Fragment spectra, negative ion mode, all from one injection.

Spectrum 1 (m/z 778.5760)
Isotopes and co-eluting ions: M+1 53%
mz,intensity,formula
159.8363,10,
255.2322,68,C16H31O2-
256.2378,40,
285.2590,74,C21H33-
286.2623,49,
301.2208,23,
303.2305,16,
304.2369,14,
329.2027,21,
329.2484,999,C22H33O2-
330.2517,936,
331.2542,19,
448.3208,43,
449.3233,51,
466.3303,147,C23H49NO6P-
467.3339,138,
719.5440,51,
-> A weak lead: PE O-40:5, C45H82NO7P, [M-H]-. A better scan would help confirm this. Estimated probability 0.51. RT 654 s. Energy setting: 25.

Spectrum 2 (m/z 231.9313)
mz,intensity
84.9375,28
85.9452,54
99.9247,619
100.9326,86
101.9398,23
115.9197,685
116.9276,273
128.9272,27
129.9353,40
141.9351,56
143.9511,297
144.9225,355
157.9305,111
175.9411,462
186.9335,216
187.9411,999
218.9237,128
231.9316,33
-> Reads as inorganic or metal-containing ion. Estimated probability 0.80. RT 654 s. Energy setting: 25.

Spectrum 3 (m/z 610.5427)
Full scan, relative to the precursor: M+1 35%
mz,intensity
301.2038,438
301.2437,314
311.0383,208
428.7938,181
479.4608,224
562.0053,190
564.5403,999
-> Best ion formula, uncertain: C37H72NO5-. RT 654 s. Energy setting: 25.

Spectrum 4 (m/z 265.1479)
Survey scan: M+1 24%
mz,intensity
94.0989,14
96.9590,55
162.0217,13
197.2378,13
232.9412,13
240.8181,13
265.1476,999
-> The ion is C12H25O4S-. A better scan would help confirm this. RT 655 s. Energy setting: 25.

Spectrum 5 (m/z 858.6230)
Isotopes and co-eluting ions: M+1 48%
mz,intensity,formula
78.9580,18,
168.0423,76,C4H11NO4P-
169.0460,13,
224.0688,16,
255.2329,69,C16H31O2-
279.2327,54,C18H31O2-
281.2485,713,C18H33O2-
307.2648,14,
309.2799,637,C20H37O2-
311.2964,17,
327.2321,12,
335.2962,41,C22H39O2-
506.3263,28,
534.3568,43,C27H53NO7P-
790.5399,11,
796.6393,45,
797.6467,69,
798.6208,999,
-> The ion is C47H89NO10P-. A better scan would help confirm this. Estimated probability 0.94. RT 655 s. Energy setting: 25.

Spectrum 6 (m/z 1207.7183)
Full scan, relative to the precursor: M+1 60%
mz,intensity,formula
78.9579,27,
152.9949,295,
184.0963,18,
202.9167,20,
279.2331,399,C18H31O2-
301.2130,79,
415.2264,108,C28H31O3-
489.2587,24,
591.2105,203,
629.2436,21,
769.5067,71,
778.0659,19,
839.9355,21,
853.4389,148,C42H72NaO12P2-
1004.4275,23,
1207.7183,999,C63H110NaO16P2- (precursor)
-> Best ion formula, uncertain: C63H110NaO16P2-. This ion alone may not settle the call. Estimated probability 0.73. RT 657 s. Energy setting: 25.

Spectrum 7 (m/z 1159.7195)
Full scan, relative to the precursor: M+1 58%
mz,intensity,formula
78.9580,209,O3P-
96.9689,46,H2O4P-
110.9414,46,HO3P2-
115.0702,39,
152.9949,999,C3H6O5P-
253.2171,227,C16H29O2-
279.2322,475,C18H31O2-
301.2220,220,
389.2115,71,C26H29O3-
407.2227,221,C26H31O4-
415.2275,205,C28H31O3-
433.2364,405,C21H38O7P-
669.4517,239,
695.4701,115,
743.4853,57,C40H72O10P-
869.0093,49,
1150.8772,51,
1159.7169,636,C61H109O16P2- (precursor)
-> Ion C61H109O16P2-, likely [M-H]- of C61H110O16P2; structure open. Estimated probability 0.78. RT 657 s. Energy setting: 25.
Structure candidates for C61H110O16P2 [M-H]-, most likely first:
- CCCCCC=CCC=CCCCCCCCC(=O)OCC(COP(=O)(O)OCC(O)COP(=O)(O)OCC(O)COC(=O)CCCCCCCC=CCCCCCC)OC(=O)CCCCCCCC=CCC=CCCCCC (0.09)
- CCCCCC=CCC=CCCCCCCCC(=O)OCC(O)COP(=O)(O)OCC(O)COP(=O)(O)OCC(COC(=O)CCCCCCCC=CCCCCCC)OC(=O)CCCCCCCC=CCC=CCCCCC (0.06)
- CCCCCC=CCC=CCCCCCCCC(=O)OCC(O)COP(=O)(O)OCC(O)COP(=O)(O)OCC(COC(=O)CCCCCCCC=CCC=CCCCCC)OC(=O)CCCCCCCC=CCCCCCC (0.04)
- none of these (0.81)

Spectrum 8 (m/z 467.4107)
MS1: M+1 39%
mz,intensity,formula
168.0090,172,
168.0555,190,
301.2047,734,
301.2469,394,
393.3733,789,C26H49O2- (C3H6O2 lost)
411.3846,999,C26H51O3- (C3H4O lost)
-> Best ion formula, uncertain: C29H55O4-. Estimated probability 0.83. RT 659 s. Energy setting: 25.

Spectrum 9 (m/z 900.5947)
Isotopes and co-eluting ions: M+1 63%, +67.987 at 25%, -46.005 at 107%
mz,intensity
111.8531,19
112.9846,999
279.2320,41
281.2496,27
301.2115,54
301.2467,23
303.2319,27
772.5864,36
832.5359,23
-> Best ion formula, uncertain: C48H87NO12P-. This ion alone may not settle the call. Much of the strong signal is not assigned to this ion. RT 663 s. Energy setting: 25.

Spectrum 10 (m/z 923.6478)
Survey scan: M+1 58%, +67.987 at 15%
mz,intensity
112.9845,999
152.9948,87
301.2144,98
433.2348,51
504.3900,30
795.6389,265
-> Best ion formula, uncertain: C49H93N2NaO10P-. This ion alone may not settle the call. RT 664 s. Energy setting: 25.

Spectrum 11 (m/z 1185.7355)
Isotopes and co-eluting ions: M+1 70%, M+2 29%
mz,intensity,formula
78.9578,266,
96.9684,26,
152.9949,999,C3H6O5P-
153.0241,10,
171.0055,42,C3H8O6P-
279.2327,767,C18H31O2-
415.2254,339,C21H36O6P-
433.2358,676,C21H38O7P-
489.2619,53,C24H42O8P-
569.2301,43,
695.4661,354,C39H68O8P-
751.4919,34,
769.5054,25,
831.4565,40,C42H73O12P2-
1185.7347,611,C63H111O16P2- (precursor)
-> Ion C63H111O16P2-, likely [M-H]- of C63H112O16P2; structure open. Estimated probability 0.74. RT 667 s. Energy setting: 25.
Structure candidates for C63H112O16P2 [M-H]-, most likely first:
- CCCCCC=CCC=CCCCCCCCC(=O)OCC(O)COP(=O)(O)OCC(O)COP(=O)(O)OCC(COC(=O)CCCCCCCC=CCC=CCCCCC)OC(=O)CCCCCCCC=CCC=CCCCCC (0.43)
- 1,2,2'-trilinoleoyl-,1'-monolysocardiolipin, CCCCCC=CCC=CCCCCCCCC(=O)OCC(COP(=O)(O)OCC(O)COP(=O)(O)OCC(CO)OC(=O)CCCCCCCC=CCC=CCCCCC)OC(=O)CCCCCCCC=CCC=CCCCCC (0.15)
- none of these (0.42)

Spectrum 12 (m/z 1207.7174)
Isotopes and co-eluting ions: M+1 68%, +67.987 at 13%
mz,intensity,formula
78.9579,37,
110.9357,20,
144.8918,18,
152.9951,254,
279.2329,353,C18H31O2-
301.2247,21,
310.9683,26,
339.7676,22,
415.2276,86,C28H31O3-
459.4193,19,C31H55O2-
529.8766,20,
591.2116,182,
769.5023,84,
853.4437,145,C44H71O12P2-
905.5134,24,
927.4803,35,C47H77O14P2-
945.4891,27,
1207.7169,999,C63H110NaO16P2- (precursor)
-> Best ion formula, uncertain: C63H110NaO16P2-. This ion alone may not settle the call. Estimated probability 0.73. RT 674 s. Energy setting: 25.

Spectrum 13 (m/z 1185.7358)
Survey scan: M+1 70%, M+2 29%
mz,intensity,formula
78.9579,229,
96.9686,24,
152.9949,999,C3H6O5P-
171.0058,42,C3H8O6P-
279.2327,729,C18H31O2-
301.2374,12,
415.2256,290,C21H36O6P-
433.2360,640,C21H38O7P-
489.2636,49,C31H37O5-
569.2296,38,
695.4661,314,C39H68O8P-
751.4900,28,
769.5035,23,
831.4596,35,
1185.7351,570,C63H111O16P2- (precursor)
-> Ion C63H111O16P2-, likely [M-H]- of C63H112O16P2; structure open. Estimated probability 0.74. RT 674 s. Energy setting: 25.
Structure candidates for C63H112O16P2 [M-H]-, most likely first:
- CCCCCC=CCC=CCCCCCCCC(=O)OCC(O)COP(=O)(O)OCC(O)COP(=O)(O)OCC(COC(=O)CCCCCCCC=CCC=CCCCCC)OC(=O)CCCCCCCC=CCC=CCCCCC (0.43)
- 1,2,2'-trilinoleoyl-,1'-monolysocardiolipin, CCCCCC=CCC=CCCCCCCCC(=O)OCC(COP(=O)(O)OCC(O)COP(=O)(O)OCC(CO)OC(=O)CCCCCCCC=CCC=CCCCCC)OC(=O)CCCCCCCC=CCC=CCCCCC (0.15)
- none of these (0.42)

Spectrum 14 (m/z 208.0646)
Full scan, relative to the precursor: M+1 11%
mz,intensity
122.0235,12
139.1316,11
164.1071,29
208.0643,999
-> Best ion formula, uncertain: C7H14NO4S-. A better scan would help confirm this. RT 675 s. Energy setting: 25.

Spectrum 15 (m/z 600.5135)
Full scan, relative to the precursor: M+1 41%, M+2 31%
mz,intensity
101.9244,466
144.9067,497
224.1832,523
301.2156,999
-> Best ion formula, uncertain: C36H71ClNO3-. This ion alone may not settle the call. Much of the strong signal is not assigned to this ion. RT 675 s. Energy setting: 25.

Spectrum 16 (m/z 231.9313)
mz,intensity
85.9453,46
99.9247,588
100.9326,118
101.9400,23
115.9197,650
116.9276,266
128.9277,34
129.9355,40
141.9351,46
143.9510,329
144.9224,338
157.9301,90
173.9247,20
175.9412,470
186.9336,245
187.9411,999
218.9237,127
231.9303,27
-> Reads as inorganic or metal-containing ion. Estimated probability 0.80. RT 676 s. Energy setting: 25.

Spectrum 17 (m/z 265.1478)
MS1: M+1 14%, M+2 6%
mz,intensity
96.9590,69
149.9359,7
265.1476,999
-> Reads as inorganic or metal-containing ion. A better scan would help confirm this. Estimated probability 0.78. RT 677 s. Energy setting: 25.

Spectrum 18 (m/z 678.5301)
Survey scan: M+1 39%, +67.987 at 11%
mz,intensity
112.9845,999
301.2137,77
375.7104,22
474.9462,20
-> Reads as inorganic or metal-containing ion. Estimated probability 0.65. RT 678 s. Energy setting: 25.

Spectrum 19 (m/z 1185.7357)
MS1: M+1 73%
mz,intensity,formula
78.9578,252,
96.9684,25,
152.9949,999,C3H6O5P-
171.0052,44,
279.2327,755,C18H31O2-
301.2215,15,
415.2254,333,C21H36O6P-
415.2899,11,
433.2361,649,C21H38O7P-
489.2627,54,C24H42O8P-
569.2286,42,
695.4664,337,C39H68O8P-
751.4900,26,
769.5025,30,
831.4550,46,
1185.7351,585,C63H111O16P2- (precursor)
-> Ion C63H111O16P2-, likely [M-H]- of C63H112O16P2; structure open. Estimated probability 0.74. RT 681 s. Energy setting: 25.
Structure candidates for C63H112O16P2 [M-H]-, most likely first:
- CCCCCC=CCC=CCCCCCCCC(=O)OCC(O)COP(=O)(O)OCC(O)COP(=O)(O)OCC(COC(=O)CCCCCCCC=CCC=CCCCCC)OC(=O)CCCCCCCC=CCC=CCCCCC (0.43)
- 1,2,2'-trilinoleoyl-,1'-monolysocardiolipin, CCCCCC=CCC=CCCCCCCCC(=O)OCC(COP(=O)(O)OCC(O)COP(=O)(O)OCC(CO)OC(=O)CCCCCCCC=CCC=CCCCCC)OC(=O)CCCCCCCC=CCC=CCCCCC (0.15)
- none of these (0.42)

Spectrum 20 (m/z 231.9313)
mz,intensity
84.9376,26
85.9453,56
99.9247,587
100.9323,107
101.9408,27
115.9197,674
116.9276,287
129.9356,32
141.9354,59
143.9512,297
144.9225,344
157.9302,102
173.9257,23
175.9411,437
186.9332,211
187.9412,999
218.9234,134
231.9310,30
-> Reads as inorganic or metal-containing ion. Estimated probability 0.80. RT 682 s. Energy setting: 25.

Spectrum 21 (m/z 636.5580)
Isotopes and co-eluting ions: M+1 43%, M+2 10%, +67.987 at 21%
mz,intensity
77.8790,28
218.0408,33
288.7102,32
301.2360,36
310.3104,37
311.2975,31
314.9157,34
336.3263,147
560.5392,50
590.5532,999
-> The ion is C39H74NO5-. RT 683 s. Energy setting: 25.

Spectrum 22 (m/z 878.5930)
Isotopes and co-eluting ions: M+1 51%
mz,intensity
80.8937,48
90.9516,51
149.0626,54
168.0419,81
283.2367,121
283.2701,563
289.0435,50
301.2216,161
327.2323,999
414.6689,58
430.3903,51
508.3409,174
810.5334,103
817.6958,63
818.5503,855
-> Ion C49H85NO10P-, likely [M+HCOO]- of C48H84NO8P; structure open. RT 684 s. Energy setting: 25.

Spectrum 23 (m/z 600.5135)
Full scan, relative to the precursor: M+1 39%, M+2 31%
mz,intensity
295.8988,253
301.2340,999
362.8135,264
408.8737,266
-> Reads as inorganic or metal-containing ion. Estimated probability 0.65. RT 684 s. Energy setting: 25.

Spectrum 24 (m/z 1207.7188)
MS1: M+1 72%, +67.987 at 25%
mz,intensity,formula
152.9950,242,
279.2329,414,C18H31O2-
301.2091,63,
301.2435,35,
301.9217,31,
415.2262,82,
591.2093,165,
665.2481,33,
753.2300,35,
769.4990,73,
853.4483,141,
888.6116,30,
1207.7184,999,C63H110NaO16P2- (precursor)
-> Best ion formula, uncertain: C63H110NaO16P2-. This ion alone may not settle the call. Estimated probability 0.73. RT 685 s. Energy setting: 25.

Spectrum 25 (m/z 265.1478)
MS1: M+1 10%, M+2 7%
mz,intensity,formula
96.9590,56,HO4S-
180.0326,10,
185.2329,7,
265.1476,999,C12H25O4S- (precursor)
-> Best ion formula, uncertain: C12H25O4S-. Estimated probability 0.51. RT 685 s. Energy setting: 25.
Structure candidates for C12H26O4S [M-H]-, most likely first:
- Dodecyl sulfate, CCCCCCCCCCCCOS(=O)(=O)O (0.30)
- none of these (0.70)

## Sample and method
Source: Mus musculus
MS platform: Thermo Q Exactive Plus Orbitrap
This injection: time: 3 h NAC; genotype: wild type; method: negative mode, reversed phase C18; material: liver; treatment: 24 h fasting then N-acetylcysteine
Title: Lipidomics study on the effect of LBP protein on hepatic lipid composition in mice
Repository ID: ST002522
